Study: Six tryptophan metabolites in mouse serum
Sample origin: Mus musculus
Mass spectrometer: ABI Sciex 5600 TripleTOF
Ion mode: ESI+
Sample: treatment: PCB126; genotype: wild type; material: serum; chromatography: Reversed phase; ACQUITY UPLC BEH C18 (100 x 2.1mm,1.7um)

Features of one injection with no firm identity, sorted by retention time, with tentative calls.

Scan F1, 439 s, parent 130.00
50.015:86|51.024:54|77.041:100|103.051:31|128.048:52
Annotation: Likely inorganic or metal-containing ion. This scan alone may not settle the call.

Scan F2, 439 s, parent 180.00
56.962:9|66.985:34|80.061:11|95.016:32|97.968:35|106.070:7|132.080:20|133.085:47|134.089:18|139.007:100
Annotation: Probably not a sample metabolite as such: calcium adduct ion, CaC6H8N2S+.

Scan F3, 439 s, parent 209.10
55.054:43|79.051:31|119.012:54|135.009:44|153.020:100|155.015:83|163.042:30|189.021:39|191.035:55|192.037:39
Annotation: Likely inorganic or metal-containing ion. This scan alone may not settle the call.

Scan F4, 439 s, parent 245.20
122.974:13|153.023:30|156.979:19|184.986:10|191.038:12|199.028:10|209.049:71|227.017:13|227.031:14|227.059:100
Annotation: Likely inorganic or metal-containing ion. This scan alone may not settle the call.

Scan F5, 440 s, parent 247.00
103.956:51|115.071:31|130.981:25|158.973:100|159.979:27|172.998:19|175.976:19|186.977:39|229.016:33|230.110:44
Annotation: Likely inorganic or metal-containing ion. This scan alone may not settle the call.

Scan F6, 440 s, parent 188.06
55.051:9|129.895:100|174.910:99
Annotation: Likely inorganic or metal-containing ion. This scan alone may not settle the call.

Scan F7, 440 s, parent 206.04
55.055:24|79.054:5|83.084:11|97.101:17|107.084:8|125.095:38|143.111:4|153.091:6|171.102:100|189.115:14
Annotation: Likely inorganic or metal-containing ion. This scan alone may not settle the call.

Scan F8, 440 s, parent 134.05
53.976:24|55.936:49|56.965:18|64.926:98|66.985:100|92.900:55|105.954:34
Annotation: Likely inorganic or metal-containing ion. This scan alone may not settle the call.

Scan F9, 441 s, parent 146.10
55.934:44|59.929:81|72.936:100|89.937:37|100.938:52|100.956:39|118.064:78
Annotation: Likely inorganic or metal-containing ion. This scan alone may not settle the call.

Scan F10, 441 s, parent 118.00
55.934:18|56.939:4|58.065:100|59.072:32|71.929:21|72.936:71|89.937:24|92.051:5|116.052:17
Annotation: Likely inorganic or metal-containing ion. This scan alone may not settle the call.

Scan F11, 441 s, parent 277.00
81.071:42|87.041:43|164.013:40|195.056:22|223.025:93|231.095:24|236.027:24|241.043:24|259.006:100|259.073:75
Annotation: Likely inorganic or metal-containing ion. This scan alone may not settle the call.

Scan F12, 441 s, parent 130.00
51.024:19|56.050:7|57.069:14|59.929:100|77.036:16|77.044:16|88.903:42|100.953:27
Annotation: Likely inorganic or metal-containing ion.

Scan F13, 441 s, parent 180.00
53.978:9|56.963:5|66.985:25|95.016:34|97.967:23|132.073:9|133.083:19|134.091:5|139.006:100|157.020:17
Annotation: Probably not a sample metabolite as such: calcium adduct ion, CaC6H8N2S+.

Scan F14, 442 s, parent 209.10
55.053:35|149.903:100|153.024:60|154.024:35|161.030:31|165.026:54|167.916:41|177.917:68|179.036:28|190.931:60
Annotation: Likely inorganic or metal-containing ion. This scan alone may not settle the call.

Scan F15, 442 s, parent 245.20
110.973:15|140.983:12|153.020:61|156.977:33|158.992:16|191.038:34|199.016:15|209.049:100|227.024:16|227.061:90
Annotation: Likely inorganic or metal-containing ion. This scan alone may not settle the call.

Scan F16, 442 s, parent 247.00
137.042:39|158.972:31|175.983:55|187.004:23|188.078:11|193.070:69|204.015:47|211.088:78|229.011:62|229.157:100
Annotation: Likely inorganic or metal-containing ion. This scan alone may not settle the call.

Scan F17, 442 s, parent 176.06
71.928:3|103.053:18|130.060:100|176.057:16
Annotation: Likely inorganic or metal-containing ion. This scan alone may not settle the call.

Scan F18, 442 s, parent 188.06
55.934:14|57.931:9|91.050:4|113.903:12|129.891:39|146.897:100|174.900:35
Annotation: Likely inorganic or metal-containing ion.

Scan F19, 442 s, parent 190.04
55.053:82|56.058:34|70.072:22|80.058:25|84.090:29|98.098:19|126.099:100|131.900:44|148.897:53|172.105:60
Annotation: Likely inorganic or metal-containing ion. This scan alone may not settle the call.

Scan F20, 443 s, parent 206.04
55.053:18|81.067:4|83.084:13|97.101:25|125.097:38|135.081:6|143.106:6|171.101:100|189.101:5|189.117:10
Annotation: Likely inorganic or metal-containing ion. This scan alone may not settle the call.

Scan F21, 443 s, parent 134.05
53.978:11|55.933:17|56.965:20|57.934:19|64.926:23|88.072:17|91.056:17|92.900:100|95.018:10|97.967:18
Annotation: Likely inorganic or metal-containing ion.

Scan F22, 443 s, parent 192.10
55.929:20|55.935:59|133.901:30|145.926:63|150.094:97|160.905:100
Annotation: Likely inorganic or metal-containing ion. This scan alone may not settle the call.

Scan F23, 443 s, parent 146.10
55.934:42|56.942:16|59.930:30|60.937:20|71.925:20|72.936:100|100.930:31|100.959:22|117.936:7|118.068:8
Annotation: Likely inorganic or metal-containing ion.

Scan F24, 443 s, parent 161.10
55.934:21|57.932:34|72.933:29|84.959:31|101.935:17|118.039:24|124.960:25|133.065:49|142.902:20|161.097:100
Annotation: Likely inorganic or metal-containing ion. This scan alone may not settle the call.

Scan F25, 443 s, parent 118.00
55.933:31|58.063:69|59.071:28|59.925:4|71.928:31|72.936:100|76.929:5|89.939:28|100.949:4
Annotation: Likely inorganic or metal-containing ion.

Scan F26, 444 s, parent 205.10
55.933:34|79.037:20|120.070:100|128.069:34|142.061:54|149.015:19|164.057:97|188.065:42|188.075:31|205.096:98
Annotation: Likely inorganic or metal-containing ion. This scan alone may not settle the call.

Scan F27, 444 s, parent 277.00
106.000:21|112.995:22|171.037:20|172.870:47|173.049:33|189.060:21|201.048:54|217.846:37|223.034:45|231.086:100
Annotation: Likely inorganic or metal-containing ion. This scan alone may not settle the call.

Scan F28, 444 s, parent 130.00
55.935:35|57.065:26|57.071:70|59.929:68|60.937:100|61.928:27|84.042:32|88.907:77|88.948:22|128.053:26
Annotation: Likely inorganic or metal-containing ion. This scan alone may not settle the call.

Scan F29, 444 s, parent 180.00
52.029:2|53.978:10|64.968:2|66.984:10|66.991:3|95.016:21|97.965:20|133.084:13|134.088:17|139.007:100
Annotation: Probably not a sample metabolite as such: calcium adduct ion, CaC6H8N2S+.

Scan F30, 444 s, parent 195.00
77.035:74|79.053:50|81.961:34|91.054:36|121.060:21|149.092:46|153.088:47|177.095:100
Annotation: Unknown.

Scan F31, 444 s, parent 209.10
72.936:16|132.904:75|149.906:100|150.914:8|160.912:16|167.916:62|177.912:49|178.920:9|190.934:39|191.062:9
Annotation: Likely inorganic or metal-containing ion.

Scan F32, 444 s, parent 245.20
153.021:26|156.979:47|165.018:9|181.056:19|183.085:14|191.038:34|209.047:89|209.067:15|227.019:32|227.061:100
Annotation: Likely inorganic or metal-containing ion. This scan alone may not settle the call.

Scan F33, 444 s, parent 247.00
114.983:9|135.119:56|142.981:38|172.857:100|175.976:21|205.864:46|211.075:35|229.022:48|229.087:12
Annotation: Likely inorganic or metal-containing ion. This scan alone may not settle the call.

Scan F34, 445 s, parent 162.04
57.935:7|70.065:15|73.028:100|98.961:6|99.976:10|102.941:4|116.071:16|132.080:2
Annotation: No annotation.
